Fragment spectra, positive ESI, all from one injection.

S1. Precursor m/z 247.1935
91.057:8 112.105:9 112.846:9 119.060:37[C7H7N2+ (loss of C7H16N2)] 119.084:13[C9H11+ (loss of C5H12N4)] 123.075:8 132.059:9 133.067:14 134.067:12 146.071:38[C8H8N3+ (loss of C6H15N)] 146.092:13 147.074:15 147.100:13 157.103:10 159.080:9 160.085:20[C9H10N3+ (loss of C5H13N)] 162.105:9 173.091:14 186.103:12 188.117:100[C11H14N3+ (loss of C3H9N)] 189.124:13 247.190:22[precursor]
Annotation?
[M+H]+ of C14H22N4; best candidate, uncertain: Quinelorane, CCCN1CCCC2Cc3nc(N)ncc3CC21. Class: Diazines. RT 0.9 min.
Possible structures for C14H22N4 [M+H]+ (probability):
  58% Quinelorane, CCCN1CCCC2Cc3nc(N)ncc3CC21
  6% CCCN1CCCC2Cc3cnc(N)nc3CC21
  36% something else

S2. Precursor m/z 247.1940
110.100:11 119.061:31[C7H7N2+ (loss of C7H16N2)] 122.073:16 123.077:20 130.063:13 133.071:25 134.071:31[C7H8N3+ (loss of C7H15N)] 143.059:11 146.071:56[C8H8N3+ (loss of C6H15N)] 147.079:27 147.109:11 160.087:37[C9H10N3+ (loss of C5H13N)] 161.094:16 162.105:14 169.074:18 171.090:30 172.084:20 173.094:14 174.096:15 186.103:34 188.118:100[C11H14N3+ (loss of C3H9N)] 189.121:21
Which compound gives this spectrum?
[M+H]+ of C14H22N4; best candidate, uncertain: Quinelorane, CCCN1CCCC2Cc3nc(N)ncc3CC21. RT 1.0 min.
Possible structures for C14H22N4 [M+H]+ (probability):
  58% Quinelorane, CCCN1CCCC2Cc3nc(N)ncc3CC21
  20% CCCN1CCCC2Cc3cnc(N)nc3CC21
  22% something else

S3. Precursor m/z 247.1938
60.047:9 110.068:7 116.047:7[C8H6N+ (loss of C6H17N3)] 119.061:27[C7H7N2+ (loss of C7H16N2)] 122.073:10 128.061:6 129.046:11[C8H5N2+ (loss of C6H18N2)] 131.073:10 133.066:21 134.071:22[C7H8N3+ (loss of C7H15N)] 144.082:11[C10H10N+ (loss of C4H13N3)] 146.071:57[C8H8N3+ (loss of C6H15N)] 146.096:13[C10H12N+ (loss of C4H11N3)] 147.078:41 159.078:13 160.084:12 161.091:7 172.088:12 186.107:14 187.082:6 188.118:100[C11H14N3+ (loss of C3H9N)] 189.121:14
Which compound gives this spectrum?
[M+H]+ of C14H22N4; best candidate, uncertain: Quinelorane, CCCN1CCCC2Cc3nc(N)ncc3CC21. RT 1.0 min.
Possible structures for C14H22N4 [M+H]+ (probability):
  58% Quinelorane, CCCN1CCCC2Cc3nc(N)ncc3CC21
  6% CCCN1CCCC2Cc3cnc(N)nc3CC21
  36% something else

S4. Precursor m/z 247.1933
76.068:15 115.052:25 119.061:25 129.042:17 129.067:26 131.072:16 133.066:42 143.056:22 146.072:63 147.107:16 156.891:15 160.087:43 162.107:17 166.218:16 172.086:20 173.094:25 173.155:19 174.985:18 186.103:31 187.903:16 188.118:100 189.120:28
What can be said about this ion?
[M+H]+ of C14H22N4; best candidate, uncertain: Quinelorane, CCCN1CCCC2Cc3nc(N)ncc3CC21. Some main peaks are unassigned, so the spectrum may be mixed. RT 0.9 min.

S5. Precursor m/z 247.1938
93.860:5 117.069:7[C9H9+ (loss of C5H14N4)] 119.060:20[C7H7N2+ (loss of C7H16N2)] 123.079:6 132.059:5 133.064:8 134.070:8[C7H8N3+ (loss of C7H15N)] 146.071:42[C8H8N3+ (loss of C6H15N)] 146.095:18[C10H12N+ (loss of C4H11N3)] 147.079:16 148.083:7 159.080:14 160.087:18[C9H10N3+ (loss of C5H13N)] 161.081:7[C8H9N4+ (loss of C6H14)] 162.101:10[C9H12N3+ (loss of C5H11N)] 172.081:8 173.092:15 186.105:9 187.106:7 188.117:100[C11H14N3+ (loss of C3H9N)] 189.119:11 247.191:13[precursor]
Identity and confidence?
[M+H]+ of C14H22N4; best candidate, uncertain: Quinelorane, CCCN1CCCC2Cc3nc(N)ncc3CC21. Class: Diazines. RT 1.0 min.
Possible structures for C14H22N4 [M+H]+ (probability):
  58% Quinelorane, CCCN1CCCC2Cc3nc(N)ncc3CC21
  7% CCCN1CCCC2Cc3cnc(N)nc3CC21
  35% something else

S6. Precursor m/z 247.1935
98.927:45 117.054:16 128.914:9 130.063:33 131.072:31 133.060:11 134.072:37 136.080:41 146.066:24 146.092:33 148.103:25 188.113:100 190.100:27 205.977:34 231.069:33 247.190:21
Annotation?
Tentative composition C14H23N4+. Some main peaks are unassigned, so the spectrum may be mixed. RT 1.2 min.

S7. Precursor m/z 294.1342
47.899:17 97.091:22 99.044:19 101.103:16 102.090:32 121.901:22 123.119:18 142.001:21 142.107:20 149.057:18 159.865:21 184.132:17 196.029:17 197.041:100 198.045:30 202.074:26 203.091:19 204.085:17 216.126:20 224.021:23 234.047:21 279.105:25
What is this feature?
Tentative composition C19H20NS+. A better scan would help confirm this. Some main peaks are unassigned, so the spectrum may be mixed. RT 3.5 min.

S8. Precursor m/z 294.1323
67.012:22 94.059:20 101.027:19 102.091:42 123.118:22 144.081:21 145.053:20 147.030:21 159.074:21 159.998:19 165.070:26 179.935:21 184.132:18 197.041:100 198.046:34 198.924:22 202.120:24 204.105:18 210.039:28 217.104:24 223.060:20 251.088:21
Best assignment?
[M+H]+ of C19H19NS; best candidate, uncertain: pimethixene, CN1CCC(=C2c3ccccc3Sc3ccccc32)CC1. Some main peaks are unassigned, so the spectrum may be mixed. RT 3.2 min.

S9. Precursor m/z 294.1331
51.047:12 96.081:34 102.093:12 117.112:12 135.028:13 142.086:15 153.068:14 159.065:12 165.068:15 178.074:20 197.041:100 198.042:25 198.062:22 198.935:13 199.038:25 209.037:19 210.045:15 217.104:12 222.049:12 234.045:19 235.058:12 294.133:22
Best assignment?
[M+H]+ of C19H19NS; best candidate, uncertain: pimethixene, CN1CCC(=C2c3ccccc3Sc3ccccc32)CC1. Some main peaks are unassigned, so the spectrum may be mixed. RT 3.5 min.

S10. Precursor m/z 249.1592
95.061:30[C5H7N2+ (loss of C7H15NaO2)] 109.050:10 114.087:8 136.073:100[C6H11NNaO+ (loss of C6H11NO)] 137.974:10 146.085:24 156.018:19 184.085:26 236.027:13
Which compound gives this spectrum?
Tentative composition C12H22N2NaO2+. A better scan would help confirm this. RT 2.6 min.

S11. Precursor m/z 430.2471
68.889:12 78.068:10 99.040:14 102.094:10 103.098:11 115.038:28[C5H7O3+ (piece *C(=O)CCC(=O)OC)] 117.041:10 123.116:24[C9H15+] 128.111:11 156.058:12 159.066:32[C7H11O4+ (piece *CCOC(=O)CCC(=O)OC)] 160.064:12 165.157:15 176.096:14 211.157:11 216.123:100[C10H18NO4+] 217.124:10 231.294:11 234.904:10 242.143:16 264.110:12[C10H18NO7+ (loss of C11H18O)] 323.213:10
What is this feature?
Likely COC(=O)CCC(=O)OCCN1C(C)(C)CC(OC(=O)CCC(=O)OC)CC1(C)C (C21H35NO8, [M+H]+). A better scan would help confirm this. RT 3.4 min.
Possible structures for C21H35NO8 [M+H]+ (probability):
  73% COC(=O)CCC(=O)OCCN1C(C)(C)CC(OC(=O)CCC(=O)OC)CC1(C)C
  27% something else

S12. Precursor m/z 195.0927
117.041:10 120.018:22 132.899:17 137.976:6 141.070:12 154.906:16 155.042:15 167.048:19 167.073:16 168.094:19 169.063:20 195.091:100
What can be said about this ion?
Tentative composition C13H11N2+. A better scan would help confirm this. RT 3.0 min.

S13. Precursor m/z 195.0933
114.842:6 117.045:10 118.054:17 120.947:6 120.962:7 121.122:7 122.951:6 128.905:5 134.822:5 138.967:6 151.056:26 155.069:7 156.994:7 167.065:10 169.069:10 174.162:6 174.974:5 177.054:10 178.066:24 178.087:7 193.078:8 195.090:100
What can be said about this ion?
Tentative composition C13H11N2+. A better scan would help confirm this. RT 3.1 min.

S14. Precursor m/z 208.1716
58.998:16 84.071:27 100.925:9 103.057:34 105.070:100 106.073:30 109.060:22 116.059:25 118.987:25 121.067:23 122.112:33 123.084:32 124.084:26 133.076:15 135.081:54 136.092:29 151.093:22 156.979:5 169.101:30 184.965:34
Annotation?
Tentative composition C13H22NO+. Some main peaks are unassigned, so the spectrum may be mixed. RT 3.5 min.

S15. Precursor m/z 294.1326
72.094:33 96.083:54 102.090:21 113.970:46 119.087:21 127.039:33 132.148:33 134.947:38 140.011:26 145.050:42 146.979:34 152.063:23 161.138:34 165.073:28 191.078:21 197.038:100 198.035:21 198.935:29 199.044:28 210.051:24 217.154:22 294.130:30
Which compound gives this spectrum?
Tentative composition C19H20NS+. Some main peaks are unassigned, so the spectrum may be mixed. RT 3.3 min.

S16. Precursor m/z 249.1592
67.968:17 102.942:12 136.031:12 136.073:100[C6H11NNaO+ (loss of C6H11NO)] 136.124:4 137.073:9 138.953:4 152.039:7 154.085:21 156.013:13 167.053:12 172.956:3 184.088:12 187.028:10 189.056:12 247.189:9
Identity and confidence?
Ion formula C12H22N2NaO2+; adduct and structure open. A better scan would help confirm this. RT 2.7 min.

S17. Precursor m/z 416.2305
52.950:15 56.082:14 67.059:12 67.084:9 72.078:12 115.039:25[C5H7O3+] 123.120:26 144.057:15 145.050:58[C6H9O4+] 146.061:10[C9H8NO+] 159.062:28 184.100:10 191.023:13 202.107:100[C9H16NO4+] 203.112:10 203.137:10 216.121:28[C10H18NO4+] 217.128:14 228.123:14[C11H18NO4+ (loss of C9H16O4)] 329.844:12 358.867:10 372.085:14
Which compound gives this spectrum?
C20H34NO8+; most likely C20H33NO8 as [M+H]+. No structure assigned. A better scan would help confirm this. RT 3.2 min.
Possible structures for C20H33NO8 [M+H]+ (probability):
  14% COC(=O)CCC(=O)OCCN1C(C)(C)CC(OC(=O)CCC(=O)O)CC1(C)C (in silico)
  86% something else

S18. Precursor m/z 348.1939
94.938:14 135.044:100[C8H7O2+ methylenedioxybenzyl or methoxybenzoyl] 136.061:17[C4H10NO4+] 136.999:13 138.967:16 159.005:17 181.045:11 233.083:11 252.044:14
Annotation?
Likely molracetam, COc1ccc(C(=O)N2CCN(CC(=O)N3CCOCC3)CC2)cc1 (C18H25N3O4, [M+H]+). RT 2.8 min.
Possible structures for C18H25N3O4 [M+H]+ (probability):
  84% molracetam, COc1ccc(C(=O)N2CCN(CC(=O)N3CCOCC3)CC2)cc1
  16% something else

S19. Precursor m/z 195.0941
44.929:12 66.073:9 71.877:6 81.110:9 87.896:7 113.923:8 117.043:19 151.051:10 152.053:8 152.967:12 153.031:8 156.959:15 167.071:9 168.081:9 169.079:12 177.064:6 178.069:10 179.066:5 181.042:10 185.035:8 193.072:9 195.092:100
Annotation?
Tentative composition C13H11N2+. A better scan would help confirm this. RT 3.1 min.

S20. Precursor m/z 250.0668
48.003:16 48.987:13 67.066:14 73.898:16 92.050:28[C6H6N+ (loss of C5H6N2O2S)] 93.051:13 95.061:38[C5H7N2+ (loss of C6H5NO2S)] 108.044:100[C6H6NO+ (loss of C5H6N2OS)] 109.050:13 116.108:15 123.111:16 128.005:16 136.061:13 136.079:14 142.122:16 145.049:14 156.012:45[C6H6NO2S+ (loss of C5H6N2)] 158.003:16[C4H4N3O2S+ (loss of C7H8)] 167.079:18 184.087:68[C11H10N3+ (loss of H2O2S)] 185.090:13 202.104:17
Which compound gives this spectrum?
[M+H]+ of C11H11N3O2S; best candidate, uncertain: Sulfapyridine, Nc1ccc(S(=O)(=O)Nc2ccccn2)cc1. RT 2.9 min.
Possible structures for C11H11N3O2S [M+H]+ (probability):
  58% Sulfapyridine, Nc1ccc(S(=O)(=O)Nc2ccccn2)cc1
  42% something else

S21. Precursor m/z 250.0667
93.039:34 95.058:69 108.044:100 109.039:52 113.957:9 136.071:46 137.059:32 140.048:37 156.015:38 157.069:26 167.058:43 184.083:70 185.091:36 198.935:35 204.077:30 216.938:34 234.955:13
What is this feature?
Likely Sulfapyridine, Nc1ccc(S(=O)(=O)Nc2ccccn2)cc1 (C11H11N3O2S, [M+H]+). RT 2.8 min.

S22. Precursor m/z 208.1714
77.113:8 81.958:6 91.047:6 97.965:8 103.055:22[C8H7+ (loss of C5H15NO)] 105.069:100[C8H9+ (loss of C5H13NO)] 105.088:13 106.073:15 107.115:6 108.055:12 108.929:4 120.055:10 121.063:12[C8H9O+ (loss of C5H13N)] 123.079:12[C8H11O+ (loss of C5H11N)] 128.062:11 132.993:9 135.083:22 147.013:13 154.968:12 156.886:10 174.036:13 186.933:9
What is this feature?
Tentative composition C13H22NO+. RT 3.5 min.

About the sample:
MS platform: maXis
Sample metadata: dose: 10 µM; run type: standard; extract: methanol
Title: NIH Pharmacologically Active Library
MassIVE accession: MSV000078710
